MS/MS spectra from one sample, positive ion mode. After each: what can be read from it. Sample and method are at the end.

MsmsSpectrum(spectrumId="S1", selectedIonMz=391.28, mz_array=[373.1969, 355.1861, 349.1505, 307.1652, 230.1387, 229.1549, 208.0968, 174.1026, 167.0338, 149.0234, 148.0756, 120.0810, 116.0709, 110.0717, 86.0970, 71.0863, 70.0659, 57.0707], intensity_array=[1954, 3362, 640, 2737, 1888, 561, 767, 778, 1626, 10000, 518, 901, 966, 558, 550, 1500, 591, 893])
Small ions: 174.1026 C10H12N3+, 149.0234 C8H5O3+, 148.0756 C9H10NO+, 120.0810 C8H10N+, 116.0709 C5H10NO2+, 110.0717 C5H8N3+, 86.0970 C5H12N+. Possible markers: 149.0234 (phthalate). Retention 1.6 min.

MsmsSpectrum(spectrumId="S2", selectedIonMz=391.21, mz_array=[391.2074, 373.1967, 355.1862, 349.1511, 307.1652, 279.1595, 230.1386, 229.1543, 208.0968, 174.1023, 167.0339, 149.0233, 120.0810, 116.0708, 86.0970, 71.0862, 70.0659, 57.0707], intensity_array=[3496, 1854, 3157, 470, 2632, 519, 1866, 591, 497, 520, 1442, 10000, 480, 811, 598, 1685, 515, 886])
Small ions: 149.0233 C8H5O3+, 116.0708 C5H10NO2+, 86.0970 C5H12N+. Possible markers: 149.0233 (phthalate). Retention 1.6 min.

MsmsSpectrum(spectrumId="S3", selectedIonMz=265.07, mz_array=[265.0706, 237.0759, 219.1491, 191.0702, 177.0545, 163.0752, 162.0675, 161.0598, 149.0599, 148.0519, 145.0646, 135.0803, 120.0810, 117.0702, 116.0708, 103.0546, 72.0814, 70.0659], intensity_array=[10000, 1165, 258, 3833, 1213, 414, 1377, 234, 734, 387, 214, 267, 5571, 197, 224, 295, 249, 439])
Small ions: 103.0546 C8H7+. Retention 1.6 min.

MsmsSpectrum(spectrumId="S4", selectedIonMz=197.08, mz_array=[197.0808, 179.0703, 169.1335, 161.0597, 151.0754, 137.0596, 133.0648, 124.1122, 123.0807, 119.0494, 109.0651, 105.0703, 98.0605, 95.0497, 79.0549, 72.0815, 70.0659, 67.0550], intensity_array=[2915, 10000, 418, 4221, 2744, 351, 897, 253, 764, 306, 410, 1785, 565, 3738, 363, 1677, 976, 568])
Small ions: 133.0648 C9H9O+, 123.0807 C8H11O+, 105.0703 C8H9+, 95.0497 C6H7O+. Retention 1.6 min.

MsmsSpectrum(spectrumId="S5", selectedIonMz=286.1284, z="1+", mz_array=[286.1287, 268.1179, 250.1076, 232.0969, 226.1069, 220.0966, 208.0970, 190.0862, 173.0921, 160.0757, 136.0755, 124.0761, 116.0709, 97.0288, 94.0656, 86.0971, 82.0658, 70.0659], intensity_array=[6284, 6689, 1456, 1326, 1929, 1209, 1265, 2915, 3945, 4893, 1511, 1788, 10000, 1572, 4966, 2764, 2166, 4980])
Small ions: 124.0761 C7H10NO+, 116.0709 C5H10NO2+, 97.0288 C5H5O2+, 94.0656 C6H8N+, 82.0658 C5H8N+. Retention 1.6 min.

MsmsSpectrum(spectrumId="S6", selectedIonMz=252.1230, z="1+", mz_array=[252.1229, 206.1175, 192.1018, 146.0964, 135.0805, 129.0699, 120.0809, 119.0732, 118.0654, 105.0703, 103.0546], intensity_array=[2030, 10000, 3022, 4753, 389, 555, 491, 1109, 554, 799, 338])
Small ions: 146.0964 C10H12N+, 129.0699 C10H9+, 118.0654 C8H8N+, 105.0703 C8H9+. Retention 1.6 min.

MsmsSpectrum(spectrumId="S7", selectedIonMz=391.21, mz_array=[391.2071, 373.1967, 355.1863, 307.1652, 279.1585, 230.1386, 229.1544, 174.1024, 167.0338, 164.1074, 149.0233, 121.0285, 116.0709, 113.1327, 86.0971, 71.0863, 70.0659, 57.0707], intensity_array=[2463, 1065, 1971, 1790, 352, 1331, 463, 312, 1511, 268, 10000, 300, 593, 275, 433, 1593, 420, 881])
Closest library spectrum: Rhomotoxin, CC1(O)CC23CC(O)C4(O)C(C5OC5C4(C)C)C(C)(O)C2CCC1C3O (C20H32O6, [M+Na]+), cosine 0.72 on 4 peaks; too weak to name it. Small ions: 149.0233 C8H5O3+, 116.0709 C5H10NO2+. Possible markers: 149.0233 (phthalate). Retention 1.6 min.

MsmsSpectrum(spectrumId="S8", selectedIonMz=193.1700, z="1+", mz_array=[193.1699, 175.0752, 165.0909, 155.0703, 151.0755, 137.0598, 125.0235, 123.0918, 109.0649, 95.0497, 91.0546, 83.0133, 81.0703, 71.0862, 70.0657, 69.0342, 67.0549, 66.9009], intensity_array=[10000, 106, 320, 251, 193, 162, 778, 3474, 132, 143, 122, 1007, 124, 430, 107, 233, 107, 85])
Small ions: 123.0918 C7H11N2+. Retention 1.6 min.

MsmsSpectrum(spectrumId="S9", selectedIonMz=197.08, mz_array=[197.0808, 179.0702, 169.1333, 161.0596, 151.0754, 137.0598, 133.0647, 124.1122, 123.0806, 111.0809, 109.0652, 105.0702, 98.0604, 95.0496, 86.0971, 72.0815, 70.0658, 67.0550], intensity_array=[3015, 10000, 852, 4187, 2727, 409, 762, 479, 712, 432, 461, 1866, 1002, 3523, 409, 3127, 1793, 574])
Small ions: 133.0647 C9H9O+, 123.0806 C8H11O+, 105.0702 C8H9+, 95.0496 C6H7O+. Retention 1.6 min.

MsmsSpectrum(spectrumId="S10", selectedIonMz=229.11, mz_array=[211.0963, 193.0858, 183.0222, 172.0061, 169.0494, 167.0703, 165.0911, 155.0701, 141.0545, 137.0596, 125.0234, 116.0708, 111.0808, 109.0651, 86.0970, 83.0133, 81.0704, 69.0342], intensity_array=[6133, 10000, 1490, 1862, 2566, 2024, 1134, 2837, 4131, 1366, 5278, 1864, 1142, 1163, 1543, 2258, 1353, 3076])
Small ions: 111.0808 C7H11O+, 109.0651 C7H9O+, 86.0970 C5H12N+, 81.0704 C6H9+. Possible markers: 86.0970 (leucine or isoleucine immonium). Retention 1.7 min.

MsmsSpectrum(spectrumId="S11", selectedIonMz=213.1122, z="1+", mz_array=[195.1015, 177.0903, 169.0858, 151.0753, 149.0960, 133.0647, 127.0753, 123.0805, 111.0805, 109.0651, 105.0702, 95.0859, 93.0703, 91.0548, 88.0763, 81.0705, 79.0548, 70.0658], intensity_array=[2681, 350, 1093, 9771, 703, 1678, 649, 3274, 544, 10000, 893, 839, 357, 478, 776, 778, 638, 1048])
Small ions: 149.0960 C10H13O+, 127.0753 C7H11O2+, 123.0805 C8H11O+, 111.0805 C7H11O+, 109.0651 C7H9O+, 105.0702 C8H9+, 95.0859 C7H11+, 88.0763 C4H10NO+, 81.0705 C6H9+, 79.0548 C6H7+. Retention 1.7 min.

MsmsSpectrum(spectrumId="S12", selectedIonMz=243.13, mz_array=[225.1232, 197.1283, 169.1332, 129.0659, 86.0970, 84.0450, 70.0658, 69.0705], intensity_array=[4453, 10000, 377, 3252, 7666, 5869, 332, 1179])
Unassigned. Retention 1.7 min.

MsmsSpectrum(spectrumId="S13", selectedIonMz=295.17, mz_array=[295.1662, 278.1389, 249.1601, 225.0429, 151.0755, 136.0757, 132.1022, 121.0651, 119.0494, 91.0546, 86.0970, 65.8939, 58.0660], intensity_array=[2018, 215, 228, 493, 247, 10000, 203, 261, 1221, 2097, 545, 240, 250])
Small ions: 91.0546 C7H7+, 86.0970 C5H12N+. Possible markers: 91.0546 (benzyl or tropylium). Retention 1.7 min.

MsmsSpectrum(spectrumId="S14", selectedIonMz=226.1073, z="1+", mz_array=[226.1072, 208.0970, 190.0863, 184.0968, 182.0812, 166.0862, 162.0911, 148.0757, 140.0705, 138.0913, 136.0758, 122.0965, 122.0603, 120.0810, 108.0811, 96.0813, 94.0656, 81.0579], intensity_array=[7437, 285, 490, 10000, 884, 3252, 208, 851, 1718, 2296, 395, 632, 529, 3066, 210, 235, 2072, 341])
Small ions: 148.0757 C9H10NO+, 140.0705 C7H10NO2+, 138.0913 C8H12NO+, 122.0965 C8H12N+, 122.0603 C7H8NO+, 120.0810 C8H10N+, 94.0656 C6H8N+. Possible markers: 120.0810 (phenylalanine immonium). Retention 1.7 min.

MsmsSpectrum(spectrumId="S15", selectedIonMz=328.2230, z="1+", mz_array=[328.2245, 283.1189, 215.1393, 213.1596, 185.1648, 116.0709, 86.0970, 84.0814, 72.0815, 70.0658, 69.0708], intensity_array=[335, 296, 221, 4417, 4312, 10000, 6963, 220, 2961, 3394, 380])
Small ions: 116.0709 C5H10NO2+, 86.0970 C5H12N+. Possible markers: 86.0970 (leucine or isoleucine immonium). Retention 1.7 min.

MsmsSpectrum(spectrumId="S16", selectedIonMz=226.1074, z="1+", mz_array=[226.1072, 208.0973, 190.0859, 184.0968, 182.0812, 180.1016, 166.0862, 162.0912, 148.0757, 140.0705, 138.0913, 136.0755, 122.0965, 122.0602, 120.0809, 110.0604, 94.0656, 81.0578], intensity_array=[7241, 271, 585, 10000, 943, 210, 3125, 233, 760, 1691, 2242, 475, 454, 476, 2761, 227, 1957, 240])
Small ions: 148.0757 C9H10NO+, 140.0705 C7H10NO2+, 138.0913 C8H12NO+, 120.0809 C8H10N+, 94.0656 C6H8N+. Possible markers: 120.0809 (phenylalanine immonium). Retention 1.7 min.

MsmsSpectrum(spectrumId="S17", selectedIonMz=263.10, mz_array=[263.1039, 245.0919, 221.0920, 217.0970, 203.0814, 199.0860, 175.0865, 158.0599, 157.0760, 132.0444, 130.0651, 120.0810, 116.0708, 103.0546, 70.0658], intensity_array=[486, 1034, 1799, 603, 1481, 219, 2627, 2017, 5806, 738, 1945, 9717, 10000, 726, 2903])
Small ions: 120.0810 C8H10N+, 116.0708 C5H10NO2+, 103.0546 C8H7+. Possible markers: 120.0810 (phenylalanine immonium). Retention 1.8 min.

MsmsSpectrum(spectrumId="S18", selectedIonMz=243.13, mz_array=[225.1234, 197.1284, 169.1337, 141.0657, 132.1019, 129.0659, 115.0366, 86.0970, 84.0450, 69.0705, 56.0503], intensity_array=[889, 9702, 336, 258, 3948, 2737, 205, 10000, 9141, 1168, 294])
Small ions: 132.1019 C6H14NO2+. Retention 1.8 min.

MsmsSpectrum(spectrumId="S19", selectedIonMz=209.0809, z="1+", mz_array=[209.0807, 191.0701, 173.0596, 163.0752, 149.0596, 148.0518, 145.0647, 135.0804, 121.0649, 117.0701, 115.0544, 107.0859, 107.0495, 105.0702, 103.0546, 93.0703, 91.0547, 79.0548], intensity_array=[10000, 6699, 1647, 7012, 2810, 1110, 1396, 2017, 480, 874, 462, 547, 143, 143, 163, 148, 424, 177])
Small ions: 145.0647 C10H9O+, 135.0804 C9H11O+, 121.0649 C8H9O+, 117.0701 C9H9+, 115.0544 C9H7+, 107.0859 C8H11+, 91.0547 C7H7+. Retention 1.8 min.

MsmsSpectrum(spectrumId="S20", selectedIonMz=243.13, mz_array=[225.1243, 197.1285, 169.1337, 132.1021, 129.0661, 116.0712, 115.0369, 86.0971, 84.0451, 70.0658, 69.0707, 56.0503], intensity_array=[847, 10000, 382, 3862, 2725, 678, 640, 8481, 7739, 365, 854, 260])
Small ions: 132.1021 C6H14NO2+, 86.0971 C5H12N+, 84.0451 C4H6NO+. Possible markers: 86.0971 (leucine or isoleucine immonium), 84.0451 (glutamate or glutamine fragment). Retention 1.8 min.

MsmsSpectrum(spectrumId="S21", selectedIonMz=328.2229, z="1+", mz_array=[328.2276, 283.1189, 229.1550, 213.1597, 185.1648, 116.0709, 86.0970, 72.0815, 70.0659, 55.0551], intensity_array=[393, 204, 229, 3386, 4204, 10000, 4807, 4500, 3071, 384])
Small ions: 116.0709 C5H10NO2+, 86.0970 C5H12N+. Possible markers: 86.0970 (leucine or isoleucine immonium). Retention 1.8 min.

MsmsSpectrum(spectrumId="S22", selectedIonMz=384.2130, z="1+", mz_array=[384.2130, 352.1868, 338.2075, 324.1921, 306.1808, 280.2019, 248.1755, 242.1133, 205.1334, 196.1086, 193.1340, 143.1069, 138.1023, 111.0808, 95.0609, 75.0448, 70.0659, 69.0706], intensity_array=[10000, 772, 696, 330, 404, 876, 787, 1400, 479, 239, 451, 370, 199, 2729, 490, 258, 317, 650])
Small ions: 143.1069 C8H15O2+, 111.0808 C7H11O+, 95.0609 C5H7N2+. Retention 1.8 min.

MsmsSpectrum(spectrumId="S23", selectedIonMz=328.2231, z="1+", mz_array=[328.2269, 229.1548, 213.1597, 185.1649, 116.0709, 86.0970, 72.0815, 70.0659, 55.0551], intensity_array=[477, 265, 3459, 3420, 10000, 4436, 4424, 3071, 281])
Small ions: 116.0709 C5H10NO2+, 86.0970 C5H12N+. Possible markers: 86.0970 (leucine or isoleucine immonium). Retention 1.8 min.

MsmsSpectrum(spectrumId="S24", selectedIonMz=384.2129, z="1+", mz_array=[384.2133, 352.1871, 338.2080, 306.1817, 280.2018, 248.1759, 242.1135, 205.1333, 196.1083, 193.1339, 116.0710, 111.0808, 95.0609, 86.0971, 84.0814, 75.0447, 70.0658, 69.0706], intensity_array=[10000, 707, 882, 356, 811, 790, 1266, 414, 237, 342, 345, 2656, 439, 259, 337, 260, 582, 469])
Small ions: 116.0710 C5H10NO2+, 111.0808 C7H11O+, 95.0609 C5H7N2+, 86.0971 C5H12N+, 84.0814 C5H10N+, 75.0447 C3H7O2+. Retention 1.8 min.

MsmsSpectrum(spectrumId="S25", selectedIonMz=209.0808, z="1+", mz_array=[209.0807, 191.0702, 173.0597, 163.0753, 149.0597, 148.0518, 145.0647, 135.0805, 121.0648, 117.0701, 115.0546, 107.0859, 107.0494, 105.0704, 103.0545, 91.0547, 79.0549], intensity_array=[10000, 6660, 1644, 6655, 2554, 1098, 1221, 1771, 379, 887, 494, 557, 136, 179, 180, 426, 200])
Small ions: 145.0647 C10H9O+, 135.0805 C9H11O+, 121.0648 C8H9O+, 117.0701 C9H9+, 115.0546 C9H7+, 107.0859 C8H11+, 91.0547 C7H7+. Retention 1.9 min.

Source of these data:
Organism or sample type: Nigrospora oryzae
Instrument: Q Exactive Plus
Preparation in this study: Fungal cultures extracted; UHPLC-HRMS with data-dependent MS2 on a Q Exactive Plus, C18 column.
Method: UHPLC-HRMS ddMS2 C18 Q Exactive Plus
Project: environmental fungi dataset 01
